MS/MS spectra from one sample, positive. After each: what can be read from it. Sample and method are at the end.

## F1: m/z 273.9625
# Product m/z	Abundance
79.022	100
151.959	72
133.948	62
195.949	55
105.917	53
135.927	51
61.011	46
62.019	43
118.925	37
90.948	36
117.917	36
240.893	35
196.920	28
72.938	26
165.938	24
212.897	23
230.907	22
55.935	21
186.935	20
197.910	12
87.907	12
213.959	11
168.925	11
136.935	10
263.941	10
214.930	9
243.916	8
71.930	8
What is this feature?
Reads as inorganic or metal-containing ion. (p = 0.80). RT = 2.9 min

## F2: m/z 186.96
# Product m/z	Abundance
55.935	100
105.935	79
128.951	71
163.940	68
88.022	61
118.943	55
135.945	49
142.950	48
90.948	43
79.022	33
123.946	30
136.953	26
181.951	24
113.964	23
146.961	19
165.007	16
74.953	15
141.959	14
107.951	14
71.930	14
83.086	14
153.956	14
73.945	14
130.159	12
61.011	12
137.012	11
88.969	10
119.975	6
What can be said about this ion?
Reads as inorganic or metal-containing ion. (p = 0.80). RT = 2.7 min

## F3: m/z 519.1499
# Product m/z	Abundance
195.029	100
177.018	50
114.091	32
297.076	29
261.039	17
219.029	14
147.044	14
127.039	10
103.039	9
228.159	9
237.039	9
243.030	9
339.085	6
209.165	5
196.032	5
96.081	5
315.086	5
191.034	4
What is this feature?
Low-mass fragments fit 114.091 C6H12NO+, 103.039 C4H7O3+. RT = 2.8 min

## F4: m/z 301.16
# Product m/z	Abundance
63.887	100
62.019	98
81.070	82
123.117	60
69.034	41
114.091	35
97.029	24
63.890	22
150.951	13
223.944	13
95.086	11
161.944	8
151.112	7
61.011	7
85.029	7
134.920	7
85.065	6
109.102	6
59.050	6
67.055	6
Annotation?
Low-mass fragments fit 151.112 C10H15O+, 123.117 C9H15+, 109.102 C8H13+, 97.029 C5H5O2+, 95.086 C7H11+, 85.065 C5H9O+, 85.029 C4H5O2+, 81.070 C6H9+, 69.034 C4H5O+, 67.055 C5H7+, 59.050 C3H7O+. RT = 2.6 min

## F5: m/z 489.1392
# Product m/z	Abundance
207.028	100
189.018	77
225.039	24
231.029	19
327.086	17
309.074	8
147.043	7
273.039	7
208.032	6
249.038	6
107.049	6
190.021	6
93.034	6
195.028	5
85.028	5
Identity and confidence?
Low-mass fragments fit 107.049 C7H7O+, 93.034 C6H5O+. RT = 2.8 min

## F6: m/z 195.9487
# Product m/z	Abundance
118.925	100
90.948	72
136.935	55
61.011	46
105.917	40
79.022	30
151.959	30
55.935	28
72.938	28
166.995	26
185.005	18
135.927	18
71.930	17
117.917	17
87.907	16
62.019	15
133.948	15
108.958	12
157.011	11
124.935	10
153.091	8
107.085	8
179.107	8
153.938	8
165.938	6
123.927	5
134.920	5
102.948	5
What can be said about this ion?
Reads as inorganic or metal-containing ion. (p = 0.80). RT = 2.7 min

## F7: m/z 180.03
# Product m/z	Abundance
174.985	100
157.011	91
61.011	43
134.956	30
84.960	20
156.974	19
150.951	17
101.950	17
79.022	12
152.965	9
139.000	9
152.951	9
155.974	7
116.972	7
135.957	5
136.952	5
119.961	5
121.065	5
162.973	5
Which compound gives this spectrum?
Reads as inorganic or metal-containing ion. (p = 0.80). RT = 2.8 min

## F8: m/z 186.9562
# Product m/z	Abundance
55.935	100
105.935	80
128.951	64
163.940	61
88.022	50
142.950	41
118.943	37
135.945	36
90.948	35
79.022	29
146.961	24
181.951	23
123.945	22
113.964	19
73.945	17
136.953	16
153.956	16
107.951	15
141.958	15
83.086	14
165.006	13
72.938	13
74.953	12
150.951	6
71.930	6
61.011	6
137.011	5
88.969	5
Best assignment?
Reads as inorganic or metal-containing ion. (p = 0.80). RT = 2.6 min

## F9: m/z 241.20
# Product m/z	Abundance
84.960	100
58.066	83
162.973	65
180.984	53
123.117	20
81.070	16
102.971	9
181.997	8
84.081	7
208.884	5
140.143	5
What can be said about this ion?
Low-mass fragments fit 123.117 C9H15+, 81.070 C6H9+, 58.066 C3H8N+. RT = 2.7 min

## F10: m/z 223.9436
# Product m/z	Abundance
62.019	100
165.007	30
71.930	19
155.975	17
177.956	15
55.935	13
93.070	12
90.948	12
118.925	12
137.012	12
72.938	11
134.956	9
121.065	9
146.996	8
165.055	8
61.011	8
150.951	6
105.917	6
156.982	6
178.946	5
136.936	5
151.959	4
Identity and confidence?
Reads as inorganic or metal-containing ion. (p = 0.80). RT = 2.7 min

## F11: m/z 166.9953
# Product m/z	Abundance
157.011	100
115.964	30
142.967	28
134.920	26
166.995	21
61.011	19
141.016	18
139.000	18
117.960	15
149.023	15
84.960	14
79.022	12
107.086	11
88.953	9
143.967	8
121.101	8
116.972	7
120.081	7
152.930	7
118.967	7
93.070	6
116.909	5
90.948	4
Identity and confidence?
Unknown. RT = 2.8 min

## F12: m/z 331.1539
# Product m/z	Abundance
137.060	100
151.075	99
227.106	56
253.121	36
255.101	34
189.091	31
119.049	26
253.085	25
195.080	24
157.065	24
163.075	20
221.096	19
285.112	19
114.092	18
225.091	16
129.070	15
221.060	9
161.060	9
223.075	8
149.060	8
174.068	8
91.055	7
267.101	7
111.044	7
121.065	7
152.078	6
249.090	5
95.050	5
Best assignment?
Low-mass fragments fit 129.070 C10H9+, 121.065 C8H9O+, 114.092 C6H12NO+, 111.044 C6H7O2+, 91.055 C7H7+. RT = 2.7 min

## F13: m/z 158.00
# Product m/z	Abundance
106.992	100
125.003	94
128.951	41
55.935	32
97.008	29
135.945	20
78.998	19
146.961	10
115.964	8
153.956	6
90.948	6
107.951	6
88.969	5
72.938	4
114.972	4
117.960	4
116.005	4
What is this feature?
Reads as inorganic or metal-containing ion. (p = 0.80). RT = 2.6 min

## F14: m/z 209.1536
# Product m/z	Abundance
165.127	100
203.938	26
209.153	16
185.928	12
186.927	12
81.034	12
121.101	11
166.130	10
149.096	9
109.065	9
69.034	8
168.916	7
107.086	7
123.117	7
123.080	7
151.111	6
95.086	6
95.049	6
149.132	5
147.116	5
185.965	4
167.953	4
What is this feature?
Low-mass fragments fit 149.132 C11H17+, 123.117 C9H15+, 123.080 C8H11O+, 109.065 C7H9O+, 107.086 C8H11+, 95.086 C7H11+, 95.049 C6H7O+, 81.034 C5H5O+, 69.034 C4H5O+. RT = 2.8 min

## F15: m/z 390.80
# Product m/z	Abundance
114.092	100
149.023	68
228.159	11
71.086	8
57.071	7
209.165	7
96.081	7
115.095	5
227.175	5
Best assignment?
Low-mass fragments fit 114.092 C6H12NO+, 96.081 C6H10N+, 71.086 C5H11+. RT = 2.7 min

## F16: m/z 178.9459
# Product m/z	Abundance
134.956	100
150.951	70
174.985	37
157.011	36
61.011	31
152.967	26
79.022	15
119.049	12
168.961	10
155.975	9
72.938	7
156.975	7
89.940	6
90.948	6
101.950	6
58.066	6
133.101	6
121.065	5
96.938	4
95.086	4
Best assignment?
Reads as inorganic or metal-containing ion. (p = 0.80). RT = 2.8 min

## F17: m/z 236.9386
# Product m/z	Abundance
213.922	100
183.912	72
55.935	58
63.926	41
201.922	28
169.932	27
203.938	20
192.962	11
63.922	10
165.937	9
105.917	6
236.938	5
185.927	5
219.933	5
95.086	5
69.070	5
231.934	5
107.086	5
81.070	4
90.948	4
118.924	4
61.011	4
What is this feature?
Reads as inorganic or metal-containing ion. (p = 0.80). RT = 2.8 min

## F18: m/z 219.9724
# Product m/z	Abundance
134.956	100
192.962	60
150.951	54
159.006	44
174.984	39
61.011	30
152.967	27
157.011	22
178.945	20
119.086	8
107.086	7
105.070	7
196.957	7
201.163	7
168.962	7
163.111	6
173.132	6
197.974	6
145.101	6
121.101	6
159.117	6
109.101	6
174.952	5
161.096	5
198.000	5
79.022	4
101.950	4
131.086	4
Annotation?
Probably not a sample metabolite as such: iron adduct ion, FeC5H10NO3S+. (p = 0.78). RT = 2.8 min

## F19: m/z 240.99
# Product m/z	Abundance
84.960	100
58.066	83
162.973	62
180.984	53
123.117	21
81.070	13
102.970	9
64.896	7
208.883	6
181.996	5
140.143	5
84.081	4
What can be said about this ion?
Reads as inorganic or metal-containing ion. This scan alone may not settle the call. (p = 0.78). RT = 2.7 min

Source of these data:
Species: Euphorbiaceae
Acquired on: Q-Exactive Plus
Preparation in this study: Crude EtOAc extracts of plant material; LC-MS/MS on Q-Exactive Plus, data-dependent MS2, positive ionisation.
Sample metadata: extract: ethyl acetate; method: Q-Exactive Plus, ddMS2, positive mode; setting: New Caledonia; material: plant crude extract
Project: New Caledonian Euphorbiaceae part2
